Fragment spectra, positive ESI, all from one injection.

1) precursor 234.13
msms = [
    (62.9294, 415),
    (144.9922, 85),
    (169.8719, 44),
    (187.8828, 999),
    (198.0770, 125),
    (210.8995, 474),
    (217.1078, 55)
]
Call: Likely inorganic or metal-containing ion. Confidence 0.80. RT = 11.1 min

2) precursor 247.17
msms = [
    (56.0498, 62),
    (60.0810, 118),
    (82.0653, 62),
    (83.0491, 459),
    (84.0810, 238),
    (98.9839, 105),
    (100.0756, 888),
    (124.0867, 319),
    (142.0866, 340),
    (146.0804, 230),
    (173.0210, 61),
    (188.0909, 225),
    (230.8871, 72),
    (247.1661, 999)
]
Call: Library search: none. No confident formula. By mass alone: 84.0810 C5H10N+, 83.0491 C5H7O+, 82.0653 C5H8N+, 60.0810 C3H10N+, 56.0498 C3H6N+. Often a marker: 84.0810 (lysine or pipecolate immonium); isomers are possible. RT = 11.1 min

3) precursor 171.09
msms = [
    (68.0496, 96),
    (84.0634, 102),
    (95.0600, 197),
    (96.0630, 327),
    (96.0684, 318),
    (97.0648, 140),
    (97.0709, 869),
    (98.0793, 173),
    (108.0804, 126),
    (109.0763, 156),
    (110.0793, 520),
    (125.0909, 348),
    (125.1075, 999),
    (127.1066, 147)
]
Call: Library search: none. No confident formula. By mass alone: 109.0763 C6H9N2+, 108.0804 C7H10N+, 95.0600 C5H7N2+, 68.0496 C4H6N+. RT = 11.1 min

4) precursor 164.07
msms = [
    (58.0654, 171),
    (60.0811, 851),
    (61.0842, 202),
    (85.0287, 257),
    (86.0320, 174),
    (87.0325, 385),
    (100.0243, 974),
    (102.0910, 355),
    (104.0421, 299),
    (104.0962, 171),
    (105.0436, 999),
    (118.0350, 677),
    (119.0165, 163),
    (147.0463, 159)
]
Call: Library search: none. No confident formula. By mass alone: 102.0910 C5H12NO+, 85.0287 C4H5O2+, 60.0811 C3H10N+, 58.0654 C3H8N+. Often a marker: 85.0287 (the acylcarnitine marker); isomers are possible. RT = 11.1 min

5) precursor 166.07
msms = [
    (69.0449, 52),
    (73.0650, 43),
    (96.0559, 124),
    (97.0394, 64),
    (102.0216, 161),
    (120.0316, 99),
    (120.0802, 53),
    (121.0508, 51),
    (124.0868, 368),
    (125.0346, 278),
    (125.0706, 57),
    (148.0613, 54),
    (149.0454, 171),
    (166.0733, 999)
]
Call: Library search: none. No confident formula. By mass alone: 149.0454 C6H5N4O+, 148.0613 C6H6N5+, 97.0394 C4H5N2O+, 96.0559 C4H6N3+, 69.0449 C3H5N2+. RT = 11.0 min

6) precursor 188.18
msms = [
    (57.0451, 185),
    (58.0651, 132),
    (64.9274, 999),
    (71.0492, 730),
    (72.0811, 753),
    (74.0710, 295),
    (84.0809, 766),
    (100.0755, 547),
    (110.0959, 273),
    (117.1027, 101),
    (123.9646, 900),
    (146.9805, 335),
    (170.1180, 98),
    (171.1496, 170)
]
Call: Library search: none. No confident formula. RT = 11.1 min

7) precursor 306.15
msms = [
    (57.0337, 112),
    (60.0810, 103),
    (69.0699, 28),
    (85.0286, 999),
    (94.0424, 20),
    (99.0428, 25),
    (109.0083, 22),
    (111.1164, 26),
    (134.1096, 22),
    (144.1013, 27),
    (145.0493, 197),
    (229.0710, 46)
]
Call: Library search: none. No confident formula. By mass alone: 85.0286 C4H5O2+, 60.0810 C3H10N+, 57.0337 C3H5O+. Often a marker: 85.0286 (the acylcarnitine marker); isomers are possible. RT = 11.1 min

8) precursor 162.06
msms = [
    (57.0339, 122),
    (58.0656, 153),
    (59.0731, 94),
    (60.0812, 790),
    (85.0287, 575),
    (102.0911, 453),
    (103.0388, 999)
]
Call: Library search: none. No confident formula. By mass alone: 102.0911 C5H12NO+, 85.0287 C4H5O2+, 60.0812 C3H10N+, 58.0656 C3H8N+, 57.0339 C3H5O+. Often a marker: 85.0287 (the acylcarnitine marker); isomers are possible. RT = 11.0 min

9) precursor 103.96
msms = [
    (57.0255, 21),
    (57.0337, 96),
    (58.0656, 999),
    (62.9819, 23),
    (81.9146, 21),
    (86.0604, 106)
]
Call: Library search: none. No confident formula. RT = 11.1 min

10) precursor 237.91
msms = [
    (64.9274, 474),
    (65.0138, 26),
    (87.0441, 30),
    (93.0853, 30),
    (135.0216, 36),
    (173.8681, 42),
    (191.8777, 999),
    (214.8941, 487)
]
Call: Likely inorganic or metal-containing ion. Confidence 0.80. RT = 11.1 min

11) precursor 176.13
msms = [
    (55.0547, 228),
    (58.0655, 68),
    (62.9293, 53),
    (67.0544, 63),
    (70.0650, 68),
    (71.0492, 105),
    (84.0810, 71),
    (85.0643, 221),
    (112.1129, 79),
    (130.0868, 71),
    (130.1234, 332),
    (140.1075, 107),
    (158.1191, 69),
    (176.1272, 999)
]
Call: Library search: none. No confident formula. By mass alone: 84.0810 C5H10N+, 71.0492 C4H7O+, 58.0655 C3H8N+, 55.0547 C4H7+. Often a marker: 84.0810 (lysine or pipecolate immonium); isomers are possible. RT = 11.0 min

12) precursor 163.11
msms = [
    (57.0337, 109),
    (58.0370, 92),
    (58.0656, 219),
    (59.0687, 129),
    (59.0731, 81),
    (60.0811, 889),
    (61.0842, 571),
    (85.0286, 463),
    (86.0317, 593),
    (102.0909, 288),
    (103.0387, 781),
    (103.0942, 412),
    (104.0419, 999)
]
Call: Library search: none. No confident formula. By mass alone: 60.0811 C3H10N+, 57.0337 C3H5O+. RT = 11.0 min

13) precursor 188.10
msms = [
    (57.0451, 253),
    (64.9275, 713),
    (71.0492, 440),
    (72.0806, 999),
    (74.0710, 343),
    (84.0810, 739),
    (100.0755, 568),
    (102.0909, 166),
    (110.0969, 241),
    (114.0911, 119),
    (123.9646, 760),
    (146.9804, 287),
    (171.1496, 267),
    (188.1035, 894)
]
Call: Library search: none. No confident formula. By mass alone: 110.0969 C7H12N+, 74.0710 C2H8N3+. RT = 11.1 min

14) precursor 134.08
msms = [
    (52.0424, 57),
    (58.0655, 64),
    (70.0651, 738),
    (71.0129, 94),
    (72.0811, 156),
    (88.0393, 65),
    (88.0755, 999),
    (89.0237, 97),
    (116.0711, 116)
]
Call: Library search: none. No confident formula. By mass alone: 116.0711 C5H10NO2+, 89.0237 C3H5O3+, 88.0755 C4H10NO+, 88.0393 C3H6NO2+, 72.0811 C4H10N+, 70.0651 C4H8N+, 58.0655 C3H8N+. Often a marker: 70.0651 (proline immonium); isomers are possible. RT = 11.0 min

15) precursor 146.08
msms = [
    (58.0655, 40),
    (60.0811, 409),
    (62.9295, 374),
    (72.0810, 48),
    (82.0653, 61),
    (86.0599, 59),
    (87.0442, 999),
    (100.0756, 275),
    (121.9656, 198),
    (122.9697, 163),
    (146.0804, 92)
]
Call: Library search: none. No confident formula. By mass alone: 100.0756 C5H10NO+, 87.0442 C4H7O2+, 86.0599 C4H8NO+, 82.0653 C5H8N+, 60.0811 C3H10N+. RT = 11.1 min

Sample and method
Source: Homo sapiens
Mass spectrometer: Q Exactive
Extract: chloroform/methanol/water (1:3:1)
Smoking: ExSmoker
Material: urine
Clinical group: resistant hypertension patients
Method: pHILIC, Q Exactive, positive mode MS/MS
Project: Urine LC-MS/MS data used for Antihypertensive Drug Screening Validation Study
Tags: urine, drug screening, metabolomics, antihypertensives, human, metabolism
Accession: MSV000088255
